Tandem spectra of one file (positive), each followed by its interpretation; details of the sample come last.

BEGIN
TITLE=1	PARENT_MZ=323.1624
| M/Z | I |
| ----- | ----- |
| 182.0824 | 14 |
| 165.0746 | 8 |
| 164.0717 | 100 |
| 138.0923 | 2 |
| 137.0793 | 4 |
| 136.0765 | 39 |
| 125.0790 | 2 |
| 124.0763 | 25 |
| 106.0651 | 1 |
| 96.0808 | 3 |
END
Tentative composition C16H23N2O5+. Elutes at 227 s.
Annotated peaks: 182.0824 C9H12NO3+; 164.0717 C9H10NO2+; 136.0765 C8H10NO+; 124.0763 C7H10NO+

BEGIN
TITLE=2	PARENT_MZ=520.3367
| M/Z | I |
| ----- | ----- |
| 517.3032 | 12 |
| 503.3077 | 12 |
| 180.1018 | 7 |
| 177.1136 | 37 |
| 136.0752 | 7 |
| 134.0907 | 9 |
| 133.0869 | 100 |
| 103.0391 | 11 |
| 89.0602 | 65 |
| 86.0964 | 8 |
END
[M+NH4]+ of C22H46O12, probably undecaethylene glycol, OCCOCCOCCOCCOCCOCCOCCOCCOCCOCCOCCO. Elutes at 229 s.
Structure candidates for C22H46O12 [M+NH4]+, most likely first: undecaethylene glycol, OCCOCCOCCOCCOCCOCCOCCOCCOCCOCCOCCO (81%); none of these (19%)
Annotated peaks: 503.3077 C22H47O12+; 180.1018 C10H14NO2+; 177.1136 C8H17O4+ from *CCOCCOCCOCCO; 133.0869 C6H13O3+ from *CCOCCOCCO; 103.0391 C4H7O3+; 89.0602 C4H9O2+ from *CCOCCO

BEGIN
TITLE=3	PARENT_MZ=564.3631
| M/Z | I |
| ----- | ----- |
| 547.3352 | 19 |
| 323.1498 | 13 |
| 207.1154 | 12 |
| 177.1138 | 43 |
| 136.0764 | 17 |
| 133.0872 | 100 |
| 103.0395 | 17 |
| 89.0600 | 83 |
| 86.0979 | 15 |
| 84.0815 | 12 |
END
Tentative composition C24H54NO13+. Elutes at 234 s.
Annotated peaks: 547.3352 C24H51O13+; 207.1154 C16H15+; 133.0872 C6H13O3+; 103.0395 C4H7O3+; 89.0600 C4H9O2+

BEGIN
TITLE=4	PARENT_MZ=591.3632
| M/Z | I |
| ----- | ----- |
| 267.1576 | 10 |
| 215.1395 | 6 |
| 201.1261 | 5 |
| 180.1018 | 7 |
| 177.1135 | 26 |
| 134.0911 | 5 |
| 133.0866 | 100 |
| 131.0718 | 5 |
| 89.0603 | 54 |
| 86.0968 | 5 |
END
[M+H]+ of C26H54O14, probably HO-PEG13-OH, OCCOCCOCCOCCOCCOCCOCCOCCOCCOCCOCCOCCOCCO. A better scan would help confirm this. Elutes at 237 s.
Structure candidates for C26H54O14 [M+H]+, most likely first: HO-PEG13-OH, OCCOCCOCCOCCOCCOCCOCCOCCOCCOCCOCCOCCOCCO (76%); none of these (24%)
Annotated peaks: 267.1576 C15H23O4+; 201.1261 C14H17O+; 177.1135 C8H17O4+ from *CCOCCOCCOCCO; 133.0866 C6H13O3+ from *CCOCCOCCO; 131.0718 C6H11O3+; 89.0603 C4H9O2+ from *CCOCCO

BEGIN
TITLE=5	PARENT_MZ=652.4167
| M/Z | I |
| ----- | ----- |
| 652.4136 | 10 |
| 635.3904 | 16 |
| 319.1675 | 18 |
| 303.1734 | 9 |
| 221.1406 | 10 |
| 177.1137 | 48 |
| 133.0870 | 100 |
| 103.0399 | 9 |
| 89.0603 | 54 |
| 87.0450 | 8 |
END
[M+NH4]+ of C28H58O15, probably HO-PEG14-OH, OCCOCCOCCOCCOCCOCCOCCOCCOCCOCCOCCOCCOCCOCCO. Class: Organooxygen compounds. Elutes at 240 s.
Structure candidates for C28H58O15 [M+NH4]+, most likely first: HO-PEG14-OH, OCCOCCOCCOCCOCCOCCOCCOCCOCCOCCOCCOCCOCCOCCO (83%); none of these (17%)
Annotated peaks: 652.4136 precursor; 635.3904 C28H59O15+; 319.1675 C22H23O2+; 303.1734 C22H23O+; 177.1137 C8H17O4+ from *CCOCCOCCOCCO; 133.0870 C6H13O3+ from *CCOCCOCCO; 103.0399 C4H7O3+; 89.0603 C4H9O2+ from *CCOCCO; 87.0450 C4H7O2+

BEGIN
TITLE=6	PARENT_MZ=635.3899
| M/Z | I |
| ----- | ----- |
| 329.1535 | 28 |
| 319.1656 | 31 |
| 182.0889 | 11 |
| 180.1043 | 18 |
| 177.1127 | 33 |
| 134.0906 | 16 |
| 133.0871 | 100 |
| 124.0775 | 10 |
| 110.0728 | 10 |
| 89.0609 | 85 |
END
[M+H]+ of C28H58O15; best candidate, uncertain: HO-PEG14-OH, OCCOCCOCCOCCOCCOCCOCCOCCOCCOCCOCCOCCOCCOCCO. Elutes at 240 s.
Structure candidates for C28H58O15 [M+H]+, most likely first: HO-PEG14-OH, OCCOCCOCCOCCOCCOCCOCCOCCOCCOCCOCCOCCOCCOCCO (67%); none of these (33%)
Annotated peaks: 329.1535 C23H21O2+; 319.1656 C22H23O2+; 177.1127 C8H17O4+; 133.0871 C6H13O3+; 89.0609 C4H9O2+

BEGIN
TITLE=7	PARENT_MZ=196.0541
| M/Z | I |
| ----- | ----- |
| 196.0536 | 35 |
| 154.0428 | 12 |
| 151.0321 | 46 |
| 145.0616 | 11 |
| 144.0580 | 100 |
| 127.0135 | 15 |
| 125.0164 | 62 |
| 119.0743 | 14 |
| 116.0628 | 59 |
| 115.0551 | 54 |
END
Reads as calcium adduct ion (CaC7H12N2O2+). Elutes at 251 s.

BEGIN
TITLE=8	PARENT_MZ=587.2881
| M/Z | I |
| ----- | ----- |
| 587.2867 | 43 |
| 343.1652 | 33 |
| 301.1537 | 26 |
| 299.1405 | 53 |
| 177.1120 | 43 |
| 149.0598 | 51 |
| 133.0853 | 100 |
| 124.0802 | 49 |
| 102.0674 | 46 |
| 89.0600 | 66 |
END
C33H39N4O6+; most likely C33H38N4O6 as [M+H]+. No structure assigned. Elutes at 318 s.
Structure candidates for C33H38N4O6 [M+H]+, most likely first: C=CC1=C(C)C(=O)NC1=Cc1[nH]c(Cc2[nH]c(CC3NC(=O)C(C=C)=C3C)c(C)c2CCC(=O)O)c(CCC(=O)O)c1C (30%); none of these (70%)
Annotated peaks: 587.2867 precursor; 149.0598 C9H9O2+

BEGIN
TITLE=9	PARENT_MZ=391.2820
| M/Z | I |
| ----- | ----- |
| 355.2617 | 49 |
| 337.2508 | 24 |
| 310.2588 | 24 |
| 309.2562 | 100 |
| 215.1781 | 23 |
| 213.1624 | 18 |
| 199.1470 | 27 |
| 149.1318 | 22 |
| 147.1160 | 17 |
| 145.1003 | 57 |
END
C24H39O4+; most likely C24H38O4 as [M+H]+. No structure assigned. A better scan would help confirm this. Elutes at 341 s.
Structure candidates for C24H38O4 [M+H]+, most likely first: Apocholic acid, CC(CCC(=O)O)C1CCC2=C3CCC4CC(O)CCC4(C)C3CC(O)C21C (30%); CC(CCC(=O)O)C1CCC2C3CCC4CCCCC4(C)C3C(=O)C(O)C12C (7%); 3beta-Hydroxy-11-oxo-5beta-cholan-24-oic Acid, CC(CCC(=O)O)C1CCC2C3CCC4CC(O)CCC4(C)C3C(=O)CC12C (5%); 3a,7k-chenodeoxy-cholic-acid, CC(CCC(=O)O)C1CCC2C3C(=O)CC4CC(O)CCC4(C)C3CCC12C (4%); none of these (54%)
Annotated peaks: 355.2617 C24H35O2+; 337.2508 C24H33O+; 309.2562 C23H33+; 215.1781 C16H23+; 213.1624 C16H21+; 199.1470 C15H19+; 149.1318 C11H17+; 147.1160 C11H15+; 145.1003 C11H13+

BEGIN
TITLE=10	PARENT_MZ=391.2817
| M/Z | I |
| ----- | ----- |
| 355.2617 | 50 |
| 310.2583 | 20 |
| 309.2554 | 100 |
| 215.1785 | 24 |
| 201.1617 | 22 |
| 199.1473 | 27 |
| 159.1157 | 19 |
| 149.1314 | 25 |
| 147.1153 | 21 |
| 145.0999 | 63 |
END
C24H39O4+; most likely C24H38O4 as [M+H]+. No structure assigned. A better scan would help confirm this. Elutes at 342 s.
Structure candidates for C24H38O4 [M+H]+, most likely first: Apocholic acid, CC(CCC(=O)O)C1CCC2=C3CCC4CC(O)CCC4(C)C3CC(O)C21C (30%); CC(CCC(=O)O)C1CCC2C3CCC4CCCCC4(C)C3C(=O)C(O)C12C (6%); 3beta-Hydroxy-11-oxo-5beta-cholan-24-oic Acid, CC(CCC(=O)O)C1CCC2C3CCC4CC(O)CCC4(C)C3C(=O)CC12C (5%); 3a,7k-chenodeoxy-cholic-acid, CC(CCC(=O)O)C1CCC2C3C(=O)CC4CC(O)CCC4(C)C3CCC12C (3%); none of these (56%)
Annotated peaks: 355.2617 C24H35O2+; 309.2554 C23H33+; 215.1785 C16H23+; 201.1617 C15H21+; 199.1473 C15H19+; 159.1157 C12H15+; 149.1314 C11H17+; 147.1153 C11H15+; 145.0999 C11H13+

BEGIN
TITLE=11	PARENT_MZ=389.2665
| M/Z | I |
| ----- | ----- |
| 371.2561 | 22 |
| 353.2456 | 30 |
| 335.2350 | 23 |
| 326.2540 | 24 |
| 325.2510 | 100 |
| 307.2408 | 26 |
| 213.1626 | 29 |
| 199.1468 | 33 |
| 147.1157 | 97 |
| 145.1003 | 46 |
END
[M+H]+ of C24H36O4; best candidate, uncertain: 3,12-Diketocholanic acid, CC(CCC(=O)O)C1CCC2C3CCC4CC(=O)CCC4(C)C3CC(=O)C12C. Elutes at 346 s.
Structure candidates for C24H36O4 [M+H]+, most likely first: 3,12-Diketocholanic acid, CC(CCC(=O)O)C1CCC2C3CCC4CC(=O)CCC4(C)C3CC(=O)C12C (69%); 7,12-Dioxo-5beta-cholan-24-oic acid, CC(CCC(=O)O)C1CCC2C3C(=O)CC4CCCCC4(C)C3CC(=O)C12C (3%); none of these (28%)
Annotated peaks: 371.2561 C24H35O3+; 353.2456 C24H33O2+; 335.2350 C24H31O+; 325.2510 C23H33O+; 307.2408 C23H31+; 213.1626 C16H21+; 199.1468 C15H19+; 147.1157 C11H15+; 145.1003 C11H13+

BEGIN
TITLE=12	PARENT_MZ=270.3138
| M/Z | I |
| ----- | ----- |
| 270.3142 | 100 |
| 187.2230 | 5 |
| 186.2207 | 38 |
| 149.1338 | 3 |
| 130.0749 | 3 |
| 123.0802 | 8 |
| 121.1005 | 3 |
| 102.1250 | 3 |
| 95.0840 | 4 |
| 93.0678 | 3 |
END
Tentative composition C18H40N+. Elutes at 371 s.
Annotated peaks: 270.3142 precursor; 186.2207 C12H28N+

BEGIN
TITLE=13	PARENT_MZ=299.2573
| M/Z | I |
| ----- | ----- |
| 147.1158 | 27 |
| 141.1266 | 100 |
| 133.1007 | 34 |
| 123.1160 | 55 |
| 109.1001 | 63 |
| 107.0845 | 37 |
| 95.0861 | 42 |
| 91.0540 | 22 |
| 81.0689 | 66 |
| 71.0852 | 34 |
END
[M+H]+ of C18H34O3; best candidate, uncertain: 10-Oxooctadecanoic acid, CCCCCCCCC(=O)CCCCCCCCC(=O)O. Elutes at 431 s.
Structure candidates for C18H34O3 [M+H]+, most likely first: 10-Oxooctadecanoic acid, CCCCCCCCC(=O)CCCCCCCCC(=O)O (65%); none of these (35%)
Annotated peaks: 147.1158 C11H15+; 141.1266 C9H17O+; 133.1007 C10H13+; 123.1160 C9H15+; 109.1001 C8H13+; 107.0845 C8H11+; 95.0861 C7H11+; 91.0540 C7H7+; 81.0689 C6H9+; 71.0852 C5H11+

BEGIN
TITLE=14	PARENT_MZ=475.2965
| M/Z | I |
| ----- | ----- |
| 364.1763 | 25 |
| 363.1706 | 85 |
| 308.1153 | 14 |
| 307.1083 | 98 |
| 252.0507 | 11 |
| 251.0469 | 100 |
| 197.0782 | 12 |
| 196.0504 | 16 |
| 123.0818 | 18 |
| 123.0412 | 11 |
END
C28H44O4P+; most likely C28H43O4P as [M+H]+. No structure assigned. Elutes at 474 s.
Structure candidates for C28H43O4P [M+H]+, most likely first: bis(2,4-ditert-butylphenyl) hydrogen phosphate, CC(C)(C)c1ccc(OP(=O)(O)Oc2ccc(C(C)(C)C)cc2C(C)(C)C)c(C(C)(C)C)c1 (44%); bis(2,6-ditert-butylphenyl) hydrogen phosphate, CC(C)(C)c1cccc(C(C)(C)C)c1OP(=O)(O)Oc1c(C(C)(C)C)cccc1C(C)(C)C (7%); bis(4-tert-butylphenyl) 2-ethylhexyl phosphate, CCCCC(CC)COP(=O)(Oc1ccc(C(C)(C)C)cc1)Oc1ccc(C(C)(C)C)cc1 (4%); CC(C)(C)CC(C)(C)c1ccc(OP(=O)(O)Oc2ccc(C(C)(C)CC(C)(C)C)cc2)cc1 (3%); none of these (42%)
Annotated peaks: 363.1706 C20H28O4P+; 307.1083 C16H20O4P+

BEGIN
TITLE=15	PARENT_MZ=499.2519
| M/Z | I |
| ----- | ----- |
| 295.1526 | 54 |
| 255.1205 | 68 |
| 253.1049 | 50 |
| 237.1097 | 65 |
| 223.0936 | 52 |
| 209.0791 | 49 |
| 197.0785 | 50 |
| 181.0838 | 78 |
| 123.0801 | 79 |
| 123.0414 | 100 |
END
Tentative composition C23H40NaO10+. Elutes at 545 s.
Annotated peaks: 123.0414 C5H8NaO2+

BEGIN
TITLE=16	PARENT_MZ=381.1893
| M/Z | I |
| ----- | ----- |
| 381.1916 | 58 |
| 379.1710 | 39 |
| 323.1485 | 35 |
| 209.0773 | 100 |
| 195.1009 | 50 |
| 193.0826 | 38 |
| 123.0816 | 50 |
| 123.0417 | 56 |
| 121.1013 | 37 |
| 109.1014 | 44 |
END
C18H30NaO7+; most likely C18H30O7 as [M+Na]+. No structure assigned. Elutes at 570 s.
Annotated peaks: 381.1916 precursor; 209.0773 C9H14NaO4+; 193.0826 C9H14NaO3+; 123.0417 C5H8NaO2+; 121.1013 C9H13+; 109.1014 C8H13+

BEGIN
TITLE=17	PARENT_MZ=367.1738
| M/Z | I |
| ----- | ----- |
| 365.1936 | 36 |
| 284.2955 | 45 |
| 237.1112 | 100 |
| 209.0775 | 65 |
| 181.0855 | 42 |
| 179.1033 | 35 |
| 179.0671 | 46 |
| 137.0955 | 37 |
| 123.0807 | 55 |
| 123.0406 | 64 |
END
Tentative composition C17H28NaO7+. The call may need more than this one scan. Elutes at 574 s.
Annotated peaks: 209.0775 C9H14NaO4+; 181.0855 C10H13O3+; 179.1033 C9H16NaO2+; 179.0671 C8H12NaO3+; 137.0955 C9H13O+; 123.0406 C5H8NaO2+

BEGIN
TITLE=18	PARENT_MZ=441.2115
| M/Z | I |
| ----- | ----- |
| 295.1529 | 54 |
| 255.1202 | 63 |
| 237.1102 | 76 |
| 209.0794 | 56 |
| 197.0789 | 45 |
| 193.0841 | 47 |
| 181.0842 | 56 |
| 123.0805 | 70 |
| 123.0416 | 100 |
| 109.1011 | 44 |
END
Tentative composition C20H34NaO9+. A better scan would help confirm this. Elutes at 578 s.
Annotated peaks: 123.0416 C5H8NaO2+; 109.1011 C8H13+

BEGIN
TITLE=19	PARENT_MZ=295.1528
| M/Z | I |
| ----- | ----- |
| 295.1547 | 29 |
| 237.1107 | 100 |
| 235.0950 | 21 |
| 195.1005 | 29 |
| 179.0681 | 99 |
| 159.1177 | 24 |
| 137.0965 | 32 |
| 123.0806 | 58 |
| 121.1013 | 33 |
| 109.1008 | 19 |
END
Tentative composition C14H24NaO5+. A better scan would help confirm this. Elutes at 597 s.
Annotated peaks: 295.1547 precursor; 235.0950 C11H16NaO4+; 179.0681 C8H12NaO3+; 159.1177 C12H15+; 137.0965 C9H13O+; 121.1013 C9H13+; 109.1008 C8H13+

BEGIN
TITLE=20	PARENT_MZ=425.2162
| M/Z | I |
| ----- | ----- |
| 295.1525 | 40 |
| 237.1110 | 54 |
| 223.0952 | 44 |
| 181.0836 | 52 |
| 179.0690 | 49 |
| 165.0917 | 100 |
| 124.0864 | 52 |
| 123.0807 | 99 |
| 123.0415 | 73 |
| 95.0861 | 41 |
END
C20H34NaO8+; most likely C20H34O8 as [M+Na]+. No structure assigned. A better scan would help confirm this. Elutes at 604 s.
Annotated peaks: 165.0917 C10H13O2+; 123.0415 C5H8NaO2+; 95.0861 C7H11+

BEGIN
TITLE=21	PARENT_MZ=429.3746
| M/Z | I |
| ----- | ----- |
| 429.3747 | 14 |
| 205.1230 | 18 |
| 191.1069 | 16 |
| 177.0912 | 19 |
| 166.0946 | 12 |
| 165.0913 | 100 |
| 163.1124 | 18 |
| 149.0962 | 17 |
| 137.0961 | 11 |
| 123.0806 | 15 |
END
Tentative composition C29H49O2+. A better scan would help confirm this. Elutes at 605 s.
Structure candidates for C29H48O2 [M+H]+, most likely first: C=C(C)CCCC(C)CCCC(C)CCCC1(C)CCc2c(C)c(O)c(C)c(C)c2O1 (28%); none of these (72%)
Annotated peaks: 429.3747 precursor; 205.1230 C13H17O2+; 191.1069 C12H15O2+; 177.0912 C11H13O2+; 165.0913 C10H13O2+; 163.1124 C11H15O+; 149.0962 C10H13O+; 137.0961 C9H13O+

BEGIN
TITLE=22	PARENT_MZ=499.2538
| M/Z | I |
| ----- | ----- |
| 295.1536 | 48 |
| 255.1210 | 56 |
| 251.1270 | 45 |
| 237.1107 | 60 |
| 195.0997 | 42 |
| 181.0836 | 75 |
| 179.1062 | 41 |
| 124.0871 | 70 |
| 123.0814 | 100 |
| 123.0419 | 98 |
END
Tentative composition C23H40NaO10+. Elutes at 611 s.
Annotated peaks: 179.1062 C11H15O2+; 123.0419 C5H8NaO2+

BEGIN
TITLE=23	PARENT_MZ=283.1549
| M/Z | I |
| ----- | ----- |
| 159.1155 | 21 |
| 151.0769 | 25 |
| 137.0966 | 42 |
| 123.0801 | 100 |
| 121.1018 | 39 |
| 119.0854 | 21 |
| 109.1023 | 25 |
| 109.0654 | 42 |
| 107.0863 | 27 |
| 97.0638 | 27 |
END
[M+H]+ of C15H22O5, probably artemisinin, CC1CCC2C(C)C(=O)OC3OC4(C)CCC1C32OO4. Elutes at 624 s.
Structure candidates for C15H22O5 [M+H]+, most likely first: artemisinin, CC1CCC2C(C)C(=O)OC3OC4(C)CCC1C32OO4 (71%); CC1CCC2CC(=O)OC3(C)OC4(C)CCC1C23OO4 (5%); CC1CCC23OOC(C)(O2)C2OC3(C1)C(C)C(=O)C2C (4%); CC1COC2OC3(C)CCC4C(C)C(=O)CC1C24OO3 (3%); none of these (17%)
Annotated peaks: 159.1155 C12H15+; 151.0769 C9H11O2+; 137.0966 C9H13O+; 121.1018 C9H13+; 119.0854 C9H11+; 109.1023 C8H13+; 109.0654 C7H9O+; 107.0863 C8H11+; 97.0638 C6H9O+

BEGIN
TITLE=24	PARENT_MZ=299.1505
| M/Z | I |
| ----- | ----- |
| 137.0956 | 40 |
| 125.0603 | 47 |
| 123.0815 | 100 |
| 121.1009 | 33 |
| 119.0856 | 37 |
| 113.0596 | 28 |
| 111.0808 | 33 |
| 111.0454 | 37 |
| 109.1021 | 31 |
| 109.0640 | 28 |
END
Tentative composition C15H23O6+. Elutes at 629 s.
Annotated peaks: 137.0956 C9H13O+; 125.0603 C7H9O2+; 121.1009 C9H13+; 119.0856 C9H11+; 113.0596 C6H9O2+; 111.0808 C7H11O+; 111.0454 C6H7O2+; 109.1021 C8H13+; 109.0640 C7H9O+

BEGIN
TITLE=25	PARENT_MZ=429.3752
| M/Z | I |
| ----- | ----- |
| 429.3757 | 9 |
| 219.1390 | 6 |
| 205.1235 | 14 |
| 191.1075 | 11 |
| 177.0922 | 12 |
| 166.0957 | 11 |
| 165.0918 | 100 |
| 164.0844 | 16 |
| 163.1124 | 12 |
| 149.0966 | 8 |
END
Tentative composition C29H49O2+. Elutes at 635 s.
Structure candidates for C29H48O2 [M+H]+, most likely first: C=C(C)CCCC(C)CCCC(C)CCCC1(C)CCc2c(C)c(O)c(C)c(C)c2O1 (24%); none of these (76%)
Annotated peaks: 429.3757 precursor; 219.1390 C14H19O2+; 205.1235 C13H17O2+; 191.1075 C12H15O2+; 177.0922 C11H13O2+; 165.0918 C10H13O2+; 163.1124 C11H15O+; 149.0966 C10H13O+

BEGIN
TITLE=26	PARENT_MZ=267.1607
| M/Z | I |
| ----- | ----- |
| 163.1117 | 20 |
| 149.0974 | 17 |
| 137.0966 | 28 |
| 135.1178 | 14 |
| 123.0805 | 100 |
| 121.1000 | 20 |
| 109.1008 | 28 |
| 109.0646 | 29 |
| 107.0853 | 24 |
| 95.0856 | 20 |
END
Tentative composition C15H23O4+. A better scan would help confirm this. Elutes at 641 s.
Annotated peaks: 163.1117 C11H15O+; 149.0974 C10H13O+; 137.0966 C9H13O+; 135.1178 C10H15+; 121.1000 C9H13+; 109.1008 C8H13+; 109.0646 C7H9O+; 107.0853 C8H11+; 95.0856 C7H11+

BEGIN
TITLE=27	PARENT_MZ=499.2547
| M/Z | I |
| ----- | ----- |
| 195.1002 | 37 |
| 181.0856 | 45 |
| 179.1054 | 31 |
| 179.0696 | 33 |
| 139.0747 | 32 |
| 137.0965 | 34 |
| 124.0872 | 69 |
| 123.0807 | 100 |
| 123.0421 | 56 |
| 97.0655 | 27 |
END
Tentative composition C23H40NaO10+. Elutes at 642 s.
Annotated peaks: 181.0856 C10H13O3+; 139.0747 C8H11O2+; 137.0965 C9H13O+; 97.0655 C6H9O+

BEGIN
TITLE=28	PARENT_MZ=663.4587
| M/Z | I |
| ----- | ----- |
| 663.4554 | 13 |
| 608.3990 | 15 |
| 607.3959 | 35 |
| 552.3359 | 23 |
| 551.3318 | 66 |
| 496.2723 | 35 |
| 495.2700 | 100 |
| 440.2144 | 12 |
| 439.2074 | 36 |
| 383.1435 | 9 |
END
[M+H]+ of C42H63O4P, probably Tris(2,4-di-tert-butylphenyl)phosphate, CC(C)(C)c1ccc(OP(=O)(Oc2ccc(C(C)(C)C)cc2C(C)(C)C)Oc2ccc(C(C)(C)C)cc2C(C)(C)C)c(C(C)(C)C)c1. Class: Organic phosphoric acids and derivatives. Elutes at 671 s.
Structure candidates for C42H63O4P [M+H]+, most likely first: Tris(2,4-di-tert-butylphenyl)phosphate, CC(C)(C)c1ccc(OP(=O)(Oc2ccc(C(C)(C)C)cc2C(C)(C)C)Oc2ccc(C(C)(C)C)cc2C(C)(C)C)c(C(C)(C)C)c1 (82%); none of these (18%)
Annotated peaks: 663.4554 precursor; 607.3959 C38H56O4P+; 551.3318 C34H48O4P+; 495.2700 C30H40O4P+; 439.2074 C26H32O4P+; 383.1435 C22H24O4P+

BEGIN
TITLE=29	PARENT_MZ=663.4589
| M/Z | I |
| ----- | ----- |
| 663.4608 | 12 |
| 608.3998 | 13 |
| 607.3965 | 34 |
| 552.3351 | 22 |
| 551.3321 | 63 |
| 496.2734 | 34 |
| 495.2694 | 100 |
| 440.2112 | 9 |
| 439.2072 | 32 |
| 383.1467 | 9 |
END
[M+H]+ of C42H63O4P, probably Tris(2,4-di-tert-butylphenyl)phosphate, CC(C)(C)c1ccc(OP(=O)(Oc2ccc(C(C)(C)C)cc2C(C)(C)C)Oc2ccc(C(C)(C)C)cc2C(C)(C)C)c(C(C)(C)C)c1. Elutes at 675 s.
Structure candidates for C42H63O4P [M+H]+, most likely first: Tris(2,4-di-tert-butylphenyl)phosphate, CC(C)(C)c1ccc(OP(=O)(Oc2ccc(C(C)(C)C)cc2C(C)(C)C)Oc2ccc(C(C)(C)C)cc2C(C)(C)C)c(C(C)(C)C)c1 (84%); none of these (16%)
Annotated peaks: 607.3965 C38H56O4P+; 551.3321 C34H48O4P+; 495.2694 C30H40O4P+; 439.2072 C26H32O4P+

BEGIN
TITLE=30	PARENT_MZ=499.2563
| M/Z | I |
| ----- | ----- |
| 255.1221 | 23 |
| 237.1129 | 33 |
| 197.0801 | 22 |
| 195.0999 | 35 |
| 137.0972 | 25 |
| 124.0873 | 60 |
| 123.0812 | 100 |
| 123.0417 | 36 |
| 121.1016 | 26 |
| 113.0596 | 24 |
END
Tentative composition C23H40NaO10+. Elutes at 678 s.
Annotated peaks: 237.1129 C13H17O4+; 137.0972 C9H13O+; 123.0417 C5H8NaO2+; 121.1016 C9H13+; 113.0596 C6H9O2+

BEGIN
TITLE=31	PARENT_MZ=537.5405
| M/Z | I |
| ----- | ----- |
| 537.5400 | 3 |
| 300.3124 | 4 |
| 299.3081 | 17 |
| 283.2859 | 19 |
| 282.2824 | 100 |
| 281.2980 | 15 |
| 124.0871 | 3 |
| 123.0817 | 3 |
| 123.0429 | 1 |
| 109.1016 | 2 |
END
The ion is C34H69N2O2+. Some main peaks are unassigned, so the spectrum may be mixed. Elutes at 688 s.

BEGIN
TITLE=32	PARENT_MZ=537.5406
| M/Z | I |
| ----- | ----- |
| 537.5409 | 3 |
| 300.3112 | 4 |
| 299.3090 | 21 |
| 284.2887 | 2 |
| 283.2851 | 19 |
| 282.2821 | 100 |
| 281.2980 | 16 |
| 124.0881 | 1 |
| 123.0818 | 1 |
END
[M+H]+ of C34H68N2O2; a weak lead is N-[2-(hexadecanoylamino)ethyl]hexadecanamide, CCCCCCCCCCCCCCCC(=O)NCCNC(=O)CCCCCCCCCCCCCCC or something close to it. Elutes at 691 s.
Structure candidates for C34H68N2O2 [M+H]+, most likely first: N-[2-(hexadecanoylamino)ethyl]hexadecanamide, CCCCCCCCCCCCCCCC(=O)NCCNC(=O)CCCCCCCCCCCCCCC (68%); none of these (32%)
Annotated peaks: 537.5409 precursor; 282.2821 C18H36NO+; 281.2980 C18H37N2+

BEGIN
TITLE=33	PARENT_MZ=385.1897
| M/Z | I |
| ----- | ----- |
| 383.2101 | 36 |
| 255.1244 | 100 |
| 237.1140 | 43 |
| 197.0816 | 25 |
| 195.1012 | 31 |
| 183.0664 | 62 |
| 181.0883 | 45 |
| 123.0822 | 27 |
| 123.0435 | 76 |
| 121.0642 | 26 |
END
Reads as calcium adduct ion (CaC17H33N2O3S+). Elutes at 790 s.

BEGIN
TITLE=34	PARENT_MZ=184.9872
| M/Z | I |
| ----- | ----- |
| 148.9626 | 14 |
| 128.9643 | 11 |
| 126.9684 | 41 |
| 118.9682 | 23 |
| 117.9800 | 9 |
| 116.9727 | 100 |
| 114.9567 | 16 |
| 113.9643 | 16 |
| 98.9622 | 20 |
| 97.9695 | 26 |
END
Likely inorganic or metal-containing ion. Elutes at 799 s.

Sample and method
Organism: Homo sapiens
Instrument: maXis
Study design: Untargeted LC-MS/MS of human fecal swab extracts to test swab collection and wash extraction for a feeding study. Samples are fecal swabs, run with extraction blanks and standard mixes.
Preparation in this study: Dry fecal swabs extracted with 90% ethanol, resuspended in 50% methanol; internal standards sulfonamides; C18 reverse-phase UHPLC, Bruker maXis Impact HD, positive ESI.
Material: feces (swab extract)
Method: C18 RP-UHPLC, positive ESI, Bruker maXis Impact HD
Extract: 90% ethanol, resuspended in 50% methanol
Data set: feeding study
Keywords: human, fecal, swab wash test
